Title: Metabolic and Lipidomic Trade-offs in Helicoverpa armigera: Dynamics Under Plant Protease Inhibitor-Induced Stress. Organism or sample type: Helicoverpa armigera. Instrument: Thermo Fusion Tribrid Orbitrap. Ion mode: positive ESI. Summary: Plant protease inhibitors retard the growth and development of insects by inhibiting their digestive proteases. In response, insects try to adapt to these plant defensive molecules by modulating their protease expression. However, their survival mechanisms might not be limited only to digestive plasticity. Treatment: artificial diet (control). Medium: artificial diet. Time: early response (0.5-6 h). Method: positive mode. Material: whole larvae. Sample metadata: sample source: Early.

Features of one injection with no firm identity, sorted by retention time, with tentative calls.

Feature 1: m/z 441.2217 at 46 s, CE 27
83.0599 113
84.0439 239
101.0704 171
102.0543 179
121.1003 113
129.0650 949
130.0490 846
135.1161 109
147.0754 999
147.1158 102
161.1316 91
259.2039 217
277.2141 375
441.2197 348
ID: Fragments with one fitting formula: 161.1316 C12H17+, 147.1158 C11H15+, 147.0754 C5H11N2O3+, 135.1161 C10H15+, 130.0490 C5H8NO3+, 129.0650 C5H9N2O2+, 121.1003 C9H13+, 102.0543 C4H8NO2+, 101.0704 C4H9N2O+, 84.0439 C4H6NO+, 83.0599 C4H7N2+. Commonly read as 84.0439 (glutamate or glutamine fragment), though other structures fit. Tentative formulas, best first: C21H33N2O8+ 0.12. The spectrum may be mixed.

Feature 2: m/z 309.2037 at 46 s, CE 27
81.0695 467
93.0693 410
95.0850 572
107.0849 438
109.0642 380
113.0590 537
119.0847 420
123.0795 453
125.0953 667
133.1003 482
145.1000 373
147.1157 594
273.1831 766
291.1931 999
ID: Fragments with one fitting formula: 147.1157 C11H15+, 145.1000 C11H13+, 133.1003 C10H13+, 125.0953 C8H13O+, 123.0795 C8H11O+, 119.0847 C9H11+, 113.0590 C6H9O2+, 109.0642 C7H9O+, 107.0849 C8H11+, 95.0850 C7H11+, 93.0693 C7H9+, 81.0695 C6H9+.

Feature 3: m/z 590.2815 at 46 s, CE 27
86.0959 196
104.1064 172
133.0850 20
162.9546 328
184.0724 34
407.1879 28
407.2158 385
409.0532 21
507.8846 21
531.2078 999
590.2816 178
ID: Fragments with one fitting formula: 104.1064 C5H14NO+, 86.0959 C5H12N+. Commonly read as 104.1064 (choline), though other structures fit.

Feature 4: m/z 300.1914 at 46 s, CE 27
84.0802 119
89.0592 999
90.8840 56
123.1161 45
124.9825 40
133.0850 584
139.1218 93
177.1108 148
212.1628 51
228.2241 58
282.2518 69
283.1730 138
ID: Ion formula probably C14H26N3O4+. Estimated probability 0.70.
Peaks: m/z 84.0802 C5H10N+; m/z 123.1161 C9H15+; m/z 139.1218 C8H15N2+; m/z 212.1628 C12H22NO2+

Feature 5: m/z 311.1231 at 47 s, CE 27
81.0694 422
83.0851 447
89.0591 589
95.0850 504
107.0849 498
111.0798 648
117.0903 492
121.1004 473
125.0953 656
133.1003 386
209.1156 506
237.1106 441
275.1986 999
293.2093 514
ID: Fragments with one fitting formula: 133.1003 C10H13+, 125.0953 C8H13O+, 121.1004 C9H13+, 117.0903 C6H13O2+, 111.0798 C7H11O+, 107.0849 C8H11+, 95.0850 C7H11+, 89.0591 C4H9O2+, 83.0851 C6H11+, 81.0694 C6H9+. Commonly read as 89.0591 (polyethylene glycol unit), though other structures fit. The spectrum may be mixed.

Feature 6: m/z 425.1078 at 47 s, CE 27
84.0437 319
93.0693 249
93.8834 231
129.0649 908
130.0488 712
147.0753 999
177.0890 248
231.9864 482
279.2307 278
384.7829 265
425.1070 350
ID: Fragments with one fitting formula: 147.0753 C5H11N2O3+, 130.0488 C5H8NO3+, 129.0649 C5H9N2O2+, 93.0693 C7H9+, 84.0437 C4H6NO+. Commonly read as 84.0437 (glutamate or glutamine fragment), though other structures fit. The spectrum may be mixed.

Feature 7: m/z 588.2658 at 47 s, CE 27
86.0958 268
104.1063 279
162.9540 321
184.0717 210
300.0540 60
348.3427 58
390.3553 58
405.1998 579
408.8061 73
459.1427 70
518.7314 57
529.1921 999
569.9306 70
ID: Fragments with one fitting formula: 104.1063 C5H14NO+, 86.0958 C5H12N+. Commonly read as 104.1063 (choline), though other structures fit.

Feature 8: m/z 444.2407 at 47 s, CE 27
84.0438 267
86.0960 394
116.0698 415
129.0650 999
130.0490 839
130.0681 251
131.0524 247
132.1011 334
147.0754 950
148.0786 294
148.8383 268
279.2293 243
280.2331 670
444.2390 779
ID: Fragments with one fitting formula: 147.0754 C5H11N2O3+, 132.1011 C6H14NO2+, 130.0490 C5H8NO3+, 129.0650 C5H9N2O2+, 116.0698 C5H10NO2+, 86.0960 C5H12N+, 84.0438 C4H6NO+. Commonly read as 86.0960 (leucine or isoleucine immonium), 84.0438 (glutamate or glutamine fragment), though other structures fit.

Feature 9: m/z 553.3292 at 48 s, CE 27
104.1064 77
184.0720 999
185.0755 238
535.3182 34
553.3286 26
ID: Fragments with one fitting formula: 104.1064 C5H14NO+. Tentative formulas, best first: C29H49N2O6S+ 0.08.

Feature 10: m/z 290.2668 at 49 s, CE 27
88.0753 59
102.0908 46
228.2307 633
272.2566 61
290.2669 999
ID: Fragments with one fitting formula: 102.0908 C5H12NO+, 88.0753 C4H10NO+.

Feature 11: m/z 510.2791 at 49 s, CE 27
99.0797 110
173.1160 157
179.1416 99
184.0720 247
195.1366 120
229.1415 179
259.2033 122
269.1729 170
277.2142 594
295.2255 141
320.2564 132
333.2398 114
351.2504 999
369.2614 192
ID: Fragments with one fitting formula: 173.1160 C9H17O3+, 99.0797 C6H11O+. Tentative formulas, best first: C25H40N3O8+ 0.18.

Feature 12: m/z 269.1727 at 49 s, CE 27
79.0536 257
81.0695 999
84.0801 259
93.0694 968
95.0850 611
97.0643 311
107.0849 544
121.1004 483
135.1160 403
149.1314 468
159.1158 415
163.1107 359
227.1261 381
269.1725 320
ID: Fragments with one fitting formula: 163.1107 C11H15O+, 149.1314 C11H17+, 135.1160 C10H15+, 121.1004 C9H13+, 107.0849 C8H11+, 97.0643 C6H9O+, 95.0850 C7H11+, 93.0694 C7H9+, 84.0801 C5H10N+, 81.0695 C6H9+, 79.0536 C6H7+. Commonly read as 84.0801 (lysine or pipecolate immonium), though other structures fit.

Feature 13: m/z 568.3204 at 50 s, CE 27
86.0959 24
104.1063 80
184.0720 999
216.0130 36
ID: Fragments with one fitting formula: 104.1063 C5H14NO+. Tentative formulas, best first: C26H47N3NaO9+ 0.19.

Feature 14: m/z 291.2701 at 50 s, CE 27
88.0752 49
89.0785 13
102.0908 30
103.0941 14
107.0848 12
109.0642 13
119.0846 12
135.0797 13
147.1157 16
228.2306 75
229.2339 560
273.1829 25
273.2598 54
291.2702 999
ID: Fragments with one fitting formula: 88.0752 C4H10NO+.

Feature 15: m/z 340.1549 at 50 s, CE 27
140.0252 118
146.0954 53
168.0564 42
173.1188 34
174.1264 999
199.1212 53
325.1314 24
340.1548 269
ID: Fragments with one fitting formula: 174.1264 C12H16N+, 146.0954 C10H12N+.
